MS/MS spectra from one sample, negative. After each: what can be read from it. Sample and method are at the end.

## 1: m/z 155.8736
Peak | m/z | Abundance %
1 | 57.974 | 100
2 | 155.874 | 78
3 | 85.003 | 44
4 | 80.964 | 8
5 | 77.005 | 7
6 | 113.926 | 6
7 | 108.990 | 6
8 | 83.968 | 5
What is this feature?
Reads as inorganic or metal-containing ion. A better scan would help confirm this. Estimated probability 0.72. Retention 624 s. Energy setting: 30.

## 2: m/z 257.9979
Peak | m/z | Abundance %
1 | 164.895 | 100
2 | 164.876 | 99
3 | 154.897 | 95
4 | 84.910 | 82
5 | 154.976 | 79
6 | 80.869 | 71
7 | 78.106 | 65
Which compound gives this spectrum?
Reads as inorganic or metal-containing ion. Estimated probability 0.65. Retention 624 s. Energy setting: 30.

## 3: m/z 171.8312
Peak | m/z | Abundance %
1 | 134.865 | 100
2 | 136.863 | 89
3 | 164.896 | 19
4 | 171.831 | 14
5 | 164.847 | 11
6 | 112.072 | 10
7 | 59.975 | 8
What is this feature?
Reads as inorganic or metal-containing ion. Estimated probability 0.65. The spectrum may be mixed. Retention 624 s. Energy setting: 30.

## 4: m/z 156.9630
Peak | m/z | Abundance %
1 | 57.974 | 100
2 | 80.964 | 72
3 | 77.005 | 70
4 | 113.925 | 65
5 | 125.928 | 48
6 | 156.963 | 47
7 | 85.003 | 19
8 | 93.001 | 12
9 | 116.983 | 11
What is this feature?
Reads as inorganic or metal-containing ion. Estimated probability 0.80. The spectrum may be mixed. Retention 624 s. Energy setting: 30.

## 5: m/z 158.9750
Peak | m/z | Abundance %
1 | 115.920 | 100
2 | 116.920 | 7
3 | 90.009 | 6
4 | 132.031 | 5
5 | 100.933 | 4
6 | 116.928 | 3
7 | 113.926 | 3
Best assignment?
Reads as inorganic or metal-containing ion. Estimated probability 0.80. Retention 625 s. Energy setting: 30.

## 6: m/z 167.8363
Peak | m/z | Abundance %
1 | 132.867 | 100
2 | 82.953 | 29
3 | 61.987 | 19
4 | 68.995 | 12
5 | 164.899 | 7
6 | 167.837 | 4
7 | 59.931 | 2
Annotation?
Reads as inorganic or metal-containing ion. Estimated probability 0.80. Retention 625 s. Energy setting: 30.

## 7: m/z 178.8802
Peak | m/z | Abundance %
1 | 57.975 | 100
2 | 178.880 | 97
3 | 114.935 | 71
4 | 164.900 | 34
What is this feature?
Reads as inorganic or metal-containing ion. A better scan would help confirm this. Estimated probability 0.78. Retention 627 s. Energy setting: 30.

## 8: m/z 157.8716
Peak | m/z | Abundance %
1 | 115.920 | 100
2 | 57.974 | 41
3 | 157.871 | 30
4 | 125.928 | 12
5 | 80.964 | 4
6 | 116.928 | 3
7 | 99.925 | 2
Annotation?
Reads as inorganic or metal-containing ion. Estimated probability 0.80. The spectrum may be mixed. Retention 627 s. Energy setting: 30.

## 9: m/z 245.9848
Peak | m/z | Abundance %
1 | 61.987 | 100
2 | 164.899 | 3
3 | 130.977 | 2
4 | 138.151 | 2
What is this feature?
Reads as inorganic or metal-containing ion. Estimated probability 0.65. Retention 628 s. Energy setting: 30.

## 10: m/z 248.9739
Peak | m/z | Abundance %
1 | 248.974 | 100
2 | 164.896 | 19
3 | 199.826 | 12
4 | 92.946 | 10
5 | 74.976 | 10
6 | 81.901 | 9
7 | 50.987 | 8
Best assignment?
Reads as inorganic or metal-containing ion. Estimated probability 0.65. Retention 629 s. Energy setting: 30.

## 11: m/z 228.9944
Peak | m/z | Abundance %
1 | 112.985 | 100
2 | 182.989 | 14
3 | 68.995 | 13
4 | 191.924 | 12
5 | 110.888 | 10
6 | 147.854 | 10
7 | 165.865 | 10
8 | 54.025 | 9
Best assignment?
Best ion formula, uncertain: C4H3F6O4-. A better scan would help confirm this. Estimated probability 0.88. Retention 629 s. Energy setting: 30.
Annotated peaks: m/z 68.995 CF3-; m/z 112.985 C2F3O2-; m/z 182.989 C3HF6O2- loss of CH2O2

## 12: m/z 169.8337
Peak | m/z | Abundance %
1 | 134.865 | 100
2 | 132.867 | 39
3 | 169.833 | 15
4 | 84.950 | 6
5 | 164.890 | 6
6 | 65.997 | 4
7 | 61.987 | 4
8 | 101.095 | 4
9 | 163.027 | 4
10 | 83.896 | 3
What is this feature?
Reads as inorganic or metal-containing ion. Estimated probability 0.80. Retention 629 s. Energy setting: 30.

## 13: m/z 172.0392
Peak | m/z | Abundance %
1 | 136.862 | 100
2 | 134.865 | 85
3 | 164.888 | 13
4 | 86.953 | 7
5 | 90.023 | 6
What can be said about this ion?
Reads as inorganic or metal-containing ion. A better scan would help confirm this. Estimated probability 0.78. Retention 629 s. Energy setting: 30.

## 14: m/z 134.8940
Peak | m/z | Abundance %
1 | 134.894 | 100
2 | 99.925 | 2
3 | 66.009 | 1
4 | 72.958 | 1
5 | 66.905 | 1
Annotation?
Reads as inorganic or metal-containing ion. Estimated probability 0.65. Retention 630 s. Energy setting: 30.

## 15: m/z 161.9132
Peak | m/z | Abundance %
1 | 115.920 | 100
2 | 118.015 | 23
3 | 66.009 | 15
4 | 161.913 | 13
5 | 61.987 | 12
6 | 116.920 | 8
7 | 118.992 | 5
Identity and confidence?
Reads as inorganic or metal-containing ion. Estimated probability 0.80. Retention 630 s. Energy setting: 30.

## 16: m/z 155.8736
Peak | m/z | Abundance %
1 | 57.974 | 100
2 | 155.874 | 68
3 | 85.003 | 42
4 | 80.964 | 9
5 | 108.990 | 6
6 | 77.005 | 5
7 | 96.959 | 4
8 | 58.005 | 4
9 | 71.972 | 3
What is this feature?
Reads as inorganic or metal-containing ion. A better scan would help confirm this. Estimated probability 0.68. Retention 630 s. Energy setting: 30.

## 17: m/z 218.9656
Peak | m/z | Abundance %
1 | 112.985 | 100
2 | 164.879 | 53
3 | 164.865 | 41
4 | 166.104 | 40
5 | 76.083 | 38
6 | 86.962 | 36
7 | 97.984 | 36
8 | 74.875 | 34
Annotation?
Reads as inorganic or metal-containing ion. Estimated probability 0.65. Retention 631 s. Energy setting: 30.

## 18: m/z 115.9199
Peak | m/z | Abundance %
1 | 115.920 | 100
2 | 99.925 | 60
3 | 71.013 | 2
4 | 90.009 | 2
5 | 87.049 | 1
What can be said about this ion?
Reads as inorganic or metal-containing ion. Estimated probability 0.80. Retention 632 s. Energy setting: 30.

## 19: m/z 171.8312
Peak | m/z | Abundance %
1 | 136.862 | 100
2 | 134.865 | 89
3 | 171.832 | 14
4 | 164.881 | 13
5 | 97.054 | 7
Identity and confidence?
Reads as inorganic or metal-containing ion. Estimated probability 0.65. The spectrum may be mixed. Retention 632 s. Energy setting: 30.

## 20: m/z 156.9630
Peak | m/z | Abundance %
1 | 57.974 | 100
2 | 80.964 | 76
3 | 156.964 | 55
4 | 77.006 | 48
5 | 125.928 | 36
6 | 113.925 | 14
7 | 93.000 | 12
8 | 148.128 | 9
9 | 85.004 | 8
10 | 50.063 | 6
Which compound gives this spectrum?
Reads as inorganic or metal-containing ion. Estimated probability 0.80. Retention 632 s. Energy setting: 30.

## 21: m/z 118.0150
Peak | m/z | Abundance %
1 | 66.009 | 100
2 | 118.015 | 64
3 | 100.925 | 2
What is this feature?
Best ion formula, uncertain: C3H4NO4-. Retention 633 s. Energy setting: 30.

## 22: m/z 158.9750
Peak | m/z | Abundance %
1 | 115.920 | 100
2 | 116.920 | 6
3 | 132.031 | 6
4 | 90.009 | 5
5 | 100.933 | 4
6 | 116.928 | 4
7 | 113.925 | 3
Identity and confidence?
Reads as inorganic or metal-containing ion. Estimated probability 0.80. Retention 633 s. Energy setting: 30.

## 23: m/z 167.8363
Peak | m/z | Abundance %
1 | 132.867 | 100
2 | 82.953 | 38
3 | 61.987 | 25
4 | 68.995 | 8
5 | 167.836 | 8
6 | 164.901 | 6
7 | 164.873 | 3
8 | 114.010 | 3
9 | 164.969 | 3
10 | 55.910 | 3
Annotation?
Reads as inorganic or metal-containing ion. Estimated probability 0.80. Retention 633 s. Energy setting: 30.

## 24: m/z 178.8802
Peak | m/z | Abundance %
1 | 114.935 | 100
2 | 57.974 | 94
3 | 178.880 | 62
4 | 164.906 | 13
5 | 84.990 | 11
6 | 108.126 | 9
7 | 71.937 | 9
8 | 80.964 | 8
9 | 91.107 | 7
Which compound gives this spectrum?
Reads as inorganic or metal-containing ion. Estimated probability 0.80. Retention 634 s. Energy setting: 30.

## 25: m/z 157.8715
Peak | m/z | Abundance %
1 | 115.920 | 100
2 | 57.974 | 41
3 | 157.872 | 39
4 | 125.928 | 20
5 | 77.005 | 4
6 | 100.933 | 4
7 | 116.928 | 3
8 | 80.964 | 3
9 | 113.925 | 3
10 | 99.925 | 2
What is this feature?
Reads as inorganic or metal-containing ion. Estimated probability 0.80. Retention 635 s. Energy setting: 30.

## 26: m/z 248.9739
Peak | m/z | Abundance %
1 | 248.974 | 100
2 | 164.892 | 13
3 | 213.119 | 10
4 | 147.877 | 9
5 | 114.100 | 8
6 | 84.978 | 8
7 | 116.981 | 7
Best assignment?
Reads as inorganic or metal-containing ion. Estimated probability 0.65. Retention 635 s. Energy setting: 30.

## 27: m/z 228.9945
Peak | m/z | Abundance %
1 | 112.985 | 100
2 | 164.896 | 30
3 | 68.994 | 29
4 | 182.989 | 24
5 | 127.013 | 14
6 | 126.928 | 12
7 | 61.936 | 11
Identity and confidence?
Best ion formula, uncertain: C4H3F6O4-. A better scan would help confirm this. Estimated probability 0.82. Retention 636 s. Energy setting: 30.
Annotated peaks: m/z 68.994 CF3-; m/z 112.985 C2F3O2-; m/z 182.989 C3HF6O2- loss of CH2O2

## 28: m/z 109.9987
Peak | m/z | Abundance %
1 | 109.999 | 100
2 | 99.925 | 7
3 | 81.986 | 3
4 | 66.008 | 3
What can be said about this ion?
Reads as inorganic or metal-containing ion. A better scan would help confirm this. Estimated probability 0.78. Retention 637 s. Energy setting: 30.

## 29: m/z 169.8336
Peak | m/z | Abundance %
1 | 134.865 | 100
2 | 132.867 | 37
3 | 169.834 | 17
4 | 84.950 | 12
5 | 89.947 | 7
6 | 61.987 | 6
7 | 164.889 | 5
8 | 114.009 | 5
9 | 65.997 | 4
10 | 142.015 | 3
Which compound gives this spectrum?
Reads as inorganic or metal-containing ion. Estimated probability 0.80. Retention 637 s. Energy setting: 30.

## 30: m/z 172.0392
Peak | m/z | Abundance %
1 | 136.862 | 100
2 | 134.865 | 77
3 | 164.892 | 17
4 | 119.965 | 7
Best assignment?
Reads as inorganic or metal-containing ion. A better scan would help confirm this. Estimated probability 0.78. Retention 637 s. Energy setting: 30.

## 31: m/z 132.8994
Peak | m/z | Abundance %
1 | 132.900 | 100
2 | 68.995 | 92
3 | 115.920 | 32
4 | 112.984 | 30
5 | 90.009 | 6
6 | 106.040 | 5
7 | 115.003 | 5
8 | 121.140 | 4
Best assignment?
Formula: undetermined. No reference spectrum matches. The spectrum may be mixed. Retention 637 s. Energy setting: 30.

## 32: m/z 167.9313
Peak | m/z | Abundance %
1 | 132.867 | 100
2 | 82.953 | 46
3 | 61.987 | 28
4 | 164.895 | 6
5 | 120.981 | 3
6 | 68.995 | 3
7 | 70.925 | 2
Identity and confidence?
Reads as inorganic or metal-containing ion. Estimated probability 0.80. The spectrum may be mixed. Retention 637 s. Energy setting: 30.

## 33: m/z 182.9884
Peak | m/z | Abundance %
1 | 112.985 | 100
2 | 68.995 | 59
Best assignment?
Best ion formula, uncertain: C3HF6O2-. Estimated probability 0.52. Retention 638 s. Energy setting: 30.
Annotated peaks: m/z 68.995 CF3-; m/z 112.985 C2F3O2- loss of CHF3

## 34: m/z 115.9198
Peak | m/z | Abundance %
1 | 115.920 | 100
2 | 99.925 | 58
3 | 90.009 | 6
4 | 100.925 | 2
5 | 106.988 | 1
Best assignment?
Reads as inorganic or metal-containing ion. Estimated probability 0.80. Retention 638 s. Energy setting: 30.

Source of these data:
Species: Homo sapiens
MS platform: Thermo Q Exactive Orbitrap
Preparation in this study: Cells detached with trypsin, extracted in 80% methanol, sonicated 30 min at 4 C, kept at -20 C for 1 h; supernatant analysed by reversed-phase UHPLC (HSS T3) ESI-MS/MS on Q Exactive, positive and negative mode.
Sample metadata: treatment: normoxia (control); material: cultured cells; strain: T24 bladder cancer cell line; time: 24 h; method: negative mode, reversed phase
Project: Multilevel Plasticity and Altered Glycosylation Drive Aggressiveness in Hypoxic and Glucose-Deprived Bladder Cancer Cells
